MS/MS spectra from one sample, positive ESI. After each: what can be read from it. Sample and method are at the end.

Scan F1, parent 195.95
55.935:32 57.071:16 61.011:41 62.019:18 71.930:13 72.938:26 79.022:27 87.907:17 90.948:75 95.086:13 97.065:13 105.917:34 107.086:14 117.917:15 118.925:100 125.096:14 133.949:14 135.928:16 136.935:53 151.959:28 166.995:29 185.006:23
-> Reads as inorganic or metal-containing ion. Confidence 0.80. Retention time: 196 s.

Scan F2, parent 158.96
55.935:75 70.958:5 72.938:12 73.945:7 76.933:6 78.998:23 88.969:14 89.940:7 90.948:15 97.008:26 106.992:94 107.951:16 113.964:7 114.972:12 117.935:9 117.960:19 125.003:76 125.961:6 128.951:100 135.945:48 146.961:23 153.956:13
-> Reads as inorganic or metal-containing ion. Confidence 0.80. Retention time: 197 s.

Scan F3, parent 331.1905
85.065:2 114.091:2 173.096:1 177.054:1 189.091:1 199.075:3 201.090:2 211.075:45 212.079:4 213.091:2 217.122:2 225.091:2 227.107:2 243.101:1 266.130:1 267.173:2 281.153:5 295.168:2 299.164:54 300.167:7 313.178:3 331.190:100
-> Unknown. Retention time: 199 s.

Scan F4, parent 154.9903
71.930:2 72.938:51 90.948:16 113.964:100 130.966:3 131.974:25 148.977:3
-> Reads as inorganic or metal-containing ion. Confidence 0.80. Retention time: 203 s.

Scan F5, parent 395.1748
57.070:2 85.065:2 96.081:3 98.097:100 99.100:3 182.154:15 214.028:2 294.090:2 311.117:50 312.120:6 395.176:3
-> By mass alone: 98.097 C6H12N+. Retention time: 197 s.

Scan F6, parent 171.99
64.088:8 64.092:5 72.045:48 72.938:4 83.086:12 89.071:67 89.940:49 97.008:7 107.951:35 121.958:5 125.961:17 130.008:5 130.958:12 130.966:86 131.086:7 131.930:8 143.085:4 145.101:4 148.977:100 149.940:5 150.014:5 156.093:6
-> Reads as inorganic or metal-containing ion. Confidence 0.80. Retention time: 204 s.

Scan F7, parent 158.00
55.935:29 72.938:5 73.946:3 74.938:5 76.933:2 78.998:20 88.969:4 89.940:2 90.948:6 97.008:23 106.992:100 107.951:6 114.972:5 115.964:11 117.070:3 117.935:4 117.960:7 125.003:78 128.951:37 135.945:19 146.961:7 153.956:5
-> Reads as inorganic or metal-containing ion. Confidence 0.80. Retention time: 201 s.

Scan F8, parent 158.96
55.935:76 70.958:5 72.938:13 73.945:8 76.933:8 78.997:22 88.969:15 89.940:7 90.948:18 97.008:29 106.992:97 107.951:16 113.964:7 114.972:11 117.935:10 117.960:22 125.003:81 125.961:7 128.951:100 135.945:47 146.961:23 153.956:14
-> Reads as inorganic or metal-containing ion. Confidence 0.80. Retention time: 204 s.

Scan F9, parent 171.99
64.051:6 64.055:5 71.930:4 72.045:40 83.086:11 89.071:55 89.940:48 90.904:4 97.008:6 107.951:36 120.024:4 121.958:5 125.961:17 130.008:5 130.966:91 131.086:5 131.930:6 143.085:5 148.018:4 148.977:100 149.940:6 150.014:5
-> Reads as inorganic or metal-containing ion. Confidence 0.80. Retention time: 200 s.

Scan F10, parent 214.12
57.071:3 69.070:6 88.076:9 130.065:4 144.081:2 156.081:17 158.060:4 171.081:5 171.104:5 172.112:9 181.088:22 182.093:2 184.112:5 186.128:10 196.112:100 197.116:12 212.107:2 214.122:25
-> By mass alone: 172.112 C12H14N+, 156.081 C11H10N+, 88.076 C4H10NO+, 69.070 C5H9+. Retention time: 201 s.

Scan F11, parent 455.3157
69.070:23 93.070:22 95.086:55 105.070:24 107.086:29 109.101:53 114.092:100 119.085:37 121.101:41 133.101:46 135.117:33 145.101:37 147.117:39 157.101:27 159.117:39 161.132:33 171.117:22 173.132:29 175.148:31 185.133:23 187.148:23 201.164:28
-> By mass alone: 173.132 C13H17+, 171.117 C13H15+, 161.132 C12H17+, 157.101 C12H13+, 119.085 C9H11+, 109.101 C8H13+, 107.086 C8H11+, 105.070 C8H9+, 95.086 C7H11+, 93.070 C7H9+, 69.070 C5H9+. Retention time: 200 s.

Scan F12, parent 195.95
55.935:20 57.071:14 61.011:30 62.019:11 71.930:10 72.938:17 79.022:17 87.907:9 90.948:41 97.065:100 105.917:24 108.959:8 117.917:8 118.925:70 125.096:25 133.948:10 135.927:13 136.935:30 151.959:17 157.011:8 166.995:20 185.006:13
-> Reads as inorganic or metal-containing ion. Confidence 0.80. Retention time: 193 s.

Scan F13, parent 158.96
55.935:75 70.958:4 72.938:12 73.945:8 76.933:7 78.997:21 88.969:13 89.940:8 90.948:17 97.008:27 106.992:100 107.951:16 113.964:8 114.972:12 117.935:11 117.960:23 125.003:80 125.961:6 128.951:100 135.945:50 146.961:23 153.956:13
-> Reads as inorganic or metal-containing ion. Confidence 0.80. Retention time: 200 s.

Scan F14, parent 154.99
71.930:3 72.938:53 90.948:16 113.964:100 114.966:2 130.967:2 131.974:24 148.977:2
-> Reads as inorganic or metal-containing ion. Confidence 0.80. Retention time: 196 s.

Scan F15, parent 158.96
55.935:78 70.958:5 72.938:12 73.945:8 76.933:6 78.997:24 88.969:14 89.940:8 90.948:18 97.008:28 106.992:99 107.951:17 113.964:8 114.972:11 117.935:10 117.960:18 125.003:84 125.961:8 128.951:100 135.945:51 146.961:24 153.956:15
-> Reads as inorganic or metal-containing ion. Confidence 0.80. Retention time: 193 s.

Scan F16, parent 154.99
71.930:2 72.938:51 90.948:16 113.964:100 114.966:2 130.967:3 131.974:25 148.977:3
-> Reads as inorganic or metal-containing ion. Confidence 0.80. Retention time: 199 s.

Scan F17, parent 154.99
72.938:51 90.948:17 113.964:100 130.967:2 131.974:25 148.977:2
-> Reads as inorganic or metal-containing ion. Confidence 0.80. Retention time: 206 s.

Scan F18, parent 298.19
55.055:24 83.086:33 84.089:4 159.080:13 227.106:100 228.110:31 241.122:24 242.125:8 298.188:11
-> Tentative composition C20H25O2+. What was isolated is the M+1 isotope of that ion. Confidence 0.74. Retention time: 194 s.

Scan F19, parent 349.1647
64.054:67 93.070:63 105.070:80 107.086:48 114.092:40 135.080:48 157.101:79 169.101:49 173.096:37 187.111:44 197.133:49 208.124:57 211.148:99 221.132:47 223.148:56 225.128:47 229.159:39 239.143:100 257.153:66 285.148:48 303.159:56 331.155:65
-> By mass alone: 169.101 C13H13+, 157.101 C12H13+, 107.086 C8H11+, 105.070 C8H9+, 93.070 C7H9+. Retention time: 196 s.

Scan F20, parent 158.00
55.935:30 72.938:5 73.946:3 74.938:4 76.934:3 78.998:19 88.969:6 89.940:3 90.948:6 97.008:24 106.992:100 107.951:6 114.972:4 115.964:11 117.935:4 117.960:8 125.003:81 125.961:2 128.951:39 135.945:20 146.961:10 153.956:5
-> Reads as inorganic or metal-containing ion. Confidence 0.80. Retention time: 194 s.

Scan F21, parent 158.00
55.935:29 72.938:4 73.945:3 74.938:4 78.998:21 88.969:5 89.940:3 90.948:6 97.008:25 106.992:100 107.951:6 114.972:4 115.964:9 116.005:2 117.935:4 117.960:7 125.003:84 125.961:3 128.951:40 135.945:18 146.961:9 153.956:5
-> Reads as inorganic or metal-containing ion. Confidence 0.80. Retention time: 198 s.

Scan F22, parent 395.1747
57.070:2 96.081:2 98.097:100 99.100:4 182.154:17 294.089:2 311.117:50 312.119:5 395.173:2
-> By mass alone: 98.097 C6H12N+. Retention time: 194 s.

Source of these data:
Species: Euphorbiaceae
MS platform: Q-Exactive Plus
Preparation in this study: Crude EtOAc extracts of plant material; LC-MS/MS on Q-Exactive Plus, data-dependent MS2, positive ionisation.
Extract: ethyl acetate
Setting: New Caledonia
Method: Q-Exactive Plus, ddMS2, positive mode
Material: plant crude extract
Title: New Caledonian Euphorbiaceae part2
